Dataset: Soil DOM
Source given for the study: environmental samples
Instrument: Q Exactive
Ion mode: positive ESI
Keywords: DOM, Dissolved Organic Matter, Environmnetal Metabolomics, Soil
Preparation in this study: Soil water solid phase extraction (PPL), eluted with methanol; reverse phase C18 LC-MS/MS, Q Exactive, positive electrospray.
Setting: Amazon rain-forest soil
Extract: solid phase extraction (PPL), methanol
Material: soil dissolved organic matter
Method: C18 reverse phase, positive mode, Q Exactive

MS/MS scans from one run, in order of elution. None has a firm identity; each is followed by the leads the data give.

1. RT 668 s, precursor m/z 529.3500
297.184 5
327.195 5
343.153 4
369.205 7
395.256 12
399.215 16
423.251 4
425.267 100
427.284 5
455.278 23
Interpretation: Best ion formula, uncertain: C32H49O6+.
Assigned peaks: m/z 455.278 C28H39O5+ (C4H10O lost); m/z 427.284 C27H39O4+ (C5H10O2 lost); m/z 425.267 C27H37O4+ (C5H12O2 lost); m/z 399.215 C24H31O5+ (C8H18O lost); m/z 395.256 C26H35O3+ (C6H14O3 lost); m/z 369.205 C23H29O4+ (C9H20O2 lost); m/z 343.153 C20H23O5+ (C12H26O lost); m/z 327.195 C21H27O3+; m/z 297.184 C20H25O2+

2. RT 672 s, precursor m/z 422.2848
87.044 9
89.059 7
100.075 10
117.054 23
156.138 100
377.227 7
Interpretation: Fragments with one fitting formula: 156.138 C9H18NO+, 117.054 C5H9O3+, 100.075 C5H10NO+, 89.059 C4H9O2+, 87.044 C4H7O2+. Formula candidates: C19H40N3O7+ (83% of fragment height). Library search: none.

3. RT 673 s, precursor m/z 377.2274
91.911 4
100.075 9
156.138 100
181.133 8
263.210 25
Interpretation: Fragments with one fitting formula: 156.138 C9H18NO+. Formula candidates: C17H33N2O7+ (86% of fragment height); C18H37N2O2S2+ (86% of fragment height). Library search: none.

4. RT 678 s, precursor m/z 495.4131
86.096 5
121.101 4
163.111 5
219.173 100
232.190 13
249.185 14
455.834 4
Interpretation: Formula candidates: C29H55N2O4+ (81% of fragment height). If right, neutral C29H54N2O4, [M+H]+. Assuming C29H55N2O4+: fragment formulas: 249.185 C16H25O2+, 232.190 C12H26NO3+, 219.173 C15H23O+, 163.111 C11H15O+, 121.101 C9H13+, 86.096 C5H12N+. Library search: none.

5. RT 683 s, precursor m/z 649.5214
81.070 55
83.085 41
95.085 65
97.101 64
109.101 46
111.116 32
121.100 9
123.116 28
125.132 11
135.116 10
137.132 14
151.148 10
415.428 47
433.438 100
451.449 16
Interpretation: The ion is C36H73O9+.
Assigned peaks: m/z 451.449 C30H59O2+ (C6H14O7 lost); m/z 151.148 C11H19+; m/z 137.132 C10H17+; m/z 135.116 C10H15+; m/z 125.132 C9H17+; m/z 123.116 C9H15+; m/z 121.100 C9H13+; m/z 111.116 C8H15+; m/z 109.101 C8H13+; m/z 97.101 C7H13+; m/z 95.085 C7H11+; m/z 83.085 C6H11+; m/z 81.070 C6H9+

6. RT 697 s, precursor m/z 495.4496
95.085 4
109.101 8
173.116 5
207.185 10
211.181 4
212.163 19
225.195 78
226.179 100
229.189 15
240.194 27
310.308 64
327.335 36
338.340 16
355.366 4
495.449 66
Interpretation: Ion C30H59N2O3+, likely [M+H]+ of C30H58N2O3; structure open.
Assigned peaks: m/z 495.449 C30H59N2O3+ precursor; m/z 355.366 C22H47N2O+ (C8H12O2 lost); m/z 338.340 C22H44NO+ (C8H15NO2 lost); m/z 327.335 C20H43N2O+ (C10H16O2 lost); m/z 310.308 C20H40NO+ (C10H19NO2 lost); m/z 240.194 C14H26NO2+; m/z 229.189 C12H25N2O2+; m/z 226.179 C13H24NO2+; m/z 225.195 C13H25N2O+; m/z 212.163 C12H22NO2+; m/z 211.181 C12H23N2O+; m/z 207.185 C13H23N2+; m/z 173.116 C9H17O3+; m/z 109.101 C8H13+; m/z 95.085 C7H11+

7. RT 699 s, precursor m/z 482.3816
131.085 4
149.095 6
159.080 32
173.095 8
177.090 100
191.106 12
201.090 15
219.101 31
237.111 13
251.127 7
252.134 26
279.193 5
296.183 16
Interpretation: Formula candidates: C28H52NO5+ (96% of fragment height). Assuming C28H52NO5+: fragment formulas: 296.183 C16H26NO4+, 279.193 C17H27O3+, 251.127 C14H19O4+, 237.111 C13H17O4+, 219.101 C13H15O3+, 201.090 C13H13O2+, 191.106 C12H15O2+, 177.090 C11H13O2+, 173.095 C12H13O+, 159.080 C11H11O+, 149.095 C10H13O+, 131.085 C10H11+. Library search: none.

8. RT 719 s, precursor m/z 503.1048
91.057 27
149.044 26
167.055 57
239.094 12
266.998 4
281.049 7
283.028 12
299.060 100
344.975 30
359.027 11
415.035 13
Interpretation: Likely siloxane background ion.

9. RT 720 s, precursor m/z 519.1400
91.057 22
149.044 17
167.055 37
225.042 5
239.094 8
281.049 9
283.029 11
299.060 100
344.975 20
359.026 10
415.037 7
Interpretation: Likely siloxane background ion.

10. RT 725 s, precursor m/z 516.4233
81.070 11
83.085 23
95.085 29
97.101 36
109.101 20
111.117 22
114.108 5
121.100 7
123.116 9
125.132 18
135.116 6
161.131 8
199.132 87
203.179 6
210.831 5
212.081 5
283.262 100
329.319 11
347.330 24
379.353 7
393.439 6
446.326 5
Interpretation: Best ion formula, uncertain: C29H58NO6+.
Assigned peaks: m/z 283.262 C18H35O2+; m/z 203.179 C15H23+; m/z 199.132 C11H19O3+; m/z 161.131 C12H17+; m/z 135.116 C10H15+; m/z 125.132 C9H17+; m/z 123.116 C9H15+; m/z 121.100 C9H13+; m/z 111.117 C8H15+; m/z 109.101 C8H13+; m/z 97.101 C7H13+; m/z 95.085 C7H11+; m/z 83.085 C6H11+; m/z 81.070 C6H9+

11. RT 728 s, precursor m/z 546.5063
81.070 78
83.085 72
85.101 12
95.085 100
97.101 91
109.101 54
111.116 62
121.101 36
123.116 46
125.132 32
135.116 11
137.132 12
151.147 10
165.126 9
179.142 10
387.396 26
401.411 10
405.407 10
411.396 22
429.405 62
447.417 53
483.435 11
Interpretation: Formula candidates: C32H68NO5+ (86% of fragment height). If right, neutral C32H64O5, [M+NH4]+. Assuming C32H68NO5+: main product ions: 447.417 C30H55O2+, 429.405 C30H53O+, 401.411 C29H53+, 179.142 C12H19O+, 165.126 C11H17O+, 151.147 C11H19+, 137.132 C10H17+, 135.116 C10H15+, 125.132 C9H17+, 123.116 C9H15+, 121.101 C9H13+, 111.116 C8H15+, 109.101 C8H13+, 97.101 C7H13+, 95.085 C7H11+, 85.101 C6H13+, 83.085 C6H11+, 81.070 C6H9+. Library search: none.

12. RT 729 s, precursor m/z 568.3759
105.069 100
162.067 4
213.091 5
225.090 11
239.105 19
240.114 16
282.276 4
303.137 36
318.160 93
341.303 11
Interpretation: Formula candidates: C38H50NO3+ (88% of fragment height). If right, neutral C38H49NO3, [M+H]+. Assuming C38H50NO3+: fragment formulas: 341.303 C21H41O3+, 303.137 C21H19O2+, 239.105 C16H15O2+, 225.090 C15H13O2+, 213.091 C14H13O2+, 105.069 C8H9+. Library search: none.

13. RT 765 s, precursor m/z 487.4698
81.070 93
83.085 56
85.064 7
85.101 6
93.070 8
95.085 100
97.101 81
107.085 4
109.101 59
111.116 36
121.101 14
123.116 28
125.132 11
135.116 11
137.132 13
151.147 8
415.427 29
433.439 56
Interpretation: Tentatively triacontane-1,3,27,29-tetrol, CC(O)CC(O)CCCCCCCCCCCCCCCCCCCCCCCC(O)CCO or a related isomer (C30H62O4, [M+H]+). Likely class: Fatty Acyls.
Assigned peaks: m/z 433.439 C30H57O+ (3 H2O lost); m/z 415.427 C30H55+ (H8O4 lost); m/z 151.147 C11H19+; m/z 137.132 C10H17+; m/z 135.116 C10H15+; m/z 125.132 C9H17+; m/z 123.116 C9H15+; m/z 121.101 C9H13+; m/z 111.116 C8H15+; m/z 109.101 C8H13+; m/z 107.085 C8H11+; m/z 97.101 C7H13+; m/z 95.085 C7H11+; m/z 93.070 C7H9+; m/z 85.101 C6H13+; m/z 85.064 C5H9O+; m/z 83.085 C6H11+; m/z 81.070 C6H9+
Candidates for C30H62O4 [M+H]+, with the chance of each: triacontane-1,3,27,29-tetrol, CC(O)CC(O)CCCCCCCCCCCCCCCCCCCCCCCC(O)CCO (0.26); not listed (0.74)

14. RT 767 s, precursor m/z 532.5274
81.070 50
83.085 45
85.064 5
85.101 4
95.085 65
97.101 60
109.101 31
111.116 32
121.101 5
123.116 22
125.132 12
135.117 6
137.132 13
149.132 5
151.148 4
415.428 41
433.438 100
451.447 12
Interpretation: Fragments with one fitting formula: 149.132 C11H17+, 137.132 C10H17+, 135.117 C10H15+, 125.132 C9H17+, 123.116 C9H15+, 121.101 C9H13+, 111.116 C8H15+, 109.101 C8H13+, 97.101 C7H13+, 95.085 C7H11+, 83.085 C6H11+, 81.070 C6H9+. Formula: undetermined. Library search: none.

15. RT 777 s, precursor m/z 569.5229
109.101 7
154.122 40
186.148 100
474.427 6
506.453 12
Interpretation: Formula candidates: C34H69N2O4+ (87% of fragment height). Assuming C34H69N2O4+: fragments: 506.453 C32H60NO3+, 474.427 C31H56NO2+, 186.148 C10H20NO2+, 154.122 C9H16NO+, 109.101 C8H13+. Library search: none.
